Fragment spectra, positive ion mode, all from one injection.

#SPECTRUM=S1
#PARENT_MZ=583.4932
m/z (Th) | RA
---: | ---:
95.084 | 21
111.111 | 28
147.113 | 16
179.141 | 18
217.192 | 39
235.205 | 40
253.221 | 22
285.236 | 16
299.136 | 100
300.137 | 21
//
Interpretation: No confident match or formula. Retention time: 9.5 min.

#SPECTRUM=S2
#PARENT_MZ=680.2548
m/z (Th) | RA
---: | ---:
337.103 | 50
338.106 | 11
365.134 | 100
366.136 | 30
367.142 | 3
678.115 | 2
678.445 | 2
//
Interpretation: Tentative formulas, best first: C32H42NO15+ (91% of fragment height). Retention time: 10.0 min.

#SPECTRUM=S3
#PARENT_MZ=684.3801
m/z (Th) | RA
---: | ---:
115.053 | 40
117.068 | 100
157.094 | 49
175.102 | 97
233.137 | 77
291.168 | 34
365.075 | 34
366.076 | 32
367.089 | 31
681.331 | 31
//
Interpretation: Low-mass fragments fit 117.068 C9H9+, 115.053 C9H7+. Retention time: 10.6 min.

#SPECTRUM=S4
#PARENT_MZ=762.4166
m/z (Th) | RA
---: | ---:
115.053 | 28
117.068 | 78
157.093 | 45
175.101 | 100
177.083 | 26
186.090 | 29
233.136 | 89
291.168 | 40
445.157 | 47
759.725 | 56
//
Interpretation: Low-mass fragments fit 117.068 C9H9+, 115.053 C9H7+. Retention time: 10.6 min.

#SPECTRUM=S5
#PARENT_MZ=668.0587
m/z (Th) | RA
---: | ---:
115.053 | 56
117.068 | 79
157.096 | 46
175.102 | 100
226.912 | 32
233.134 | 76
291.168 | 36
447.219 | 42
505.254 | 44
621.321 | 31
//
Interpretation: Low-mass fragments fit 117.068 C9H9+, 115.053 C9H7+. Retention time: 10.7 min.

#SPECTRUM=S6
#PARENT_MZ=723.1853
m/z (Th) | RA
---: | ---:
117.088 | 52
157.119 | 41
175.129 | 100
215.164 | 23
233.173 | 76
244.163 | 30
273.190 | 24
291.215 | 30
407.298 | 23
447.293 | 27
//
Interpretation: Unassigned. Retention time: 11.4 min.

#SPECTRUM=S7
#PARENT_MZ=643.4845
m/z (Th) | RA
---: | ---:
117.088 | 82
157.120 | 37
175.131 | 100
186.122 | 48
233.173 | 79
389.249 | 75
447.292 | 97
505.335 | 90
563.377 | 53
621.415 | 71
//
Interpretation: No confident match or formula. Retention time: 11.4 min.

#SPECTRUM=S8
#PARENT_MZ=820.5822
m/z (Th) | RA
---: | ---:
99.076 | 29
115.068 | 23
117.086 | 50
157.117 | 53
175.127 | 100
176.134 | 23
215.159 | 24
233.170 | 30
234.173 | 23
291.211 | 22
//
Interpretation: Tentative composition C47H83NO8P+. Much of the strong signal is not assigned to this ion. Retention time: 11.8 min.

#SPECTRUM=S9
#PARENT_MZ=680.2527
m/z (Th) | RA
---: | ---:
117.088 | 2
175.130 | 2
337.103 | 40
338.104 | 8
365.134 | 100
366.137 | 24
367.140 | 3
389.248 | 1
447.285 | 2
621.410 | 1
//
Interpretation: Tentative formulas, best first: C32H42NO15+ (92% of fragment height). Retention time: 12.2 min.

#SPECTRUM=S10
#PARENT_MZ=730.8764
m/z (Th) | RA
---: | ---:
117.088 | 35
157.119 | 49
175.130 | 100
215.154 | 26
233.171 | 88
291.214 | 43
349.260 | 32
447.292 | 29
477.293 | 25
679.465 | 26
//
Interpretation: Unknown. Retention time: 12.6 min.

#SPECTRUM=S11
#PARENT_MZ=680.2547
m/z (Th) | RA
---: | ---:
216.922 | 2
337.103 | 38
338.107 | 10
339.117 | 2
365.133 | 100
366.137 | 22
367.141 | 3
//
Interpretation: Tentative formulas, best first: C32H42NO15+ (94% of fragment height). Retention time: 13.2 min.

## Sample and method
Organism: Mus musculus
Mass spectrometer: maXis
Preparation in this study: Feces extracted overnight in 70:30 methanol-water, homogenized; C18 HPLC or UPLC with water-acetonitrile 0.1% formic acid gradient; Bruker maXis qTOF, positive-ion data-dependent MS/MS.
Sample: material: feces; strain: C57BL/6NHsd
Data set: Letrozole Treated Mice Fecal Metabolome
Repository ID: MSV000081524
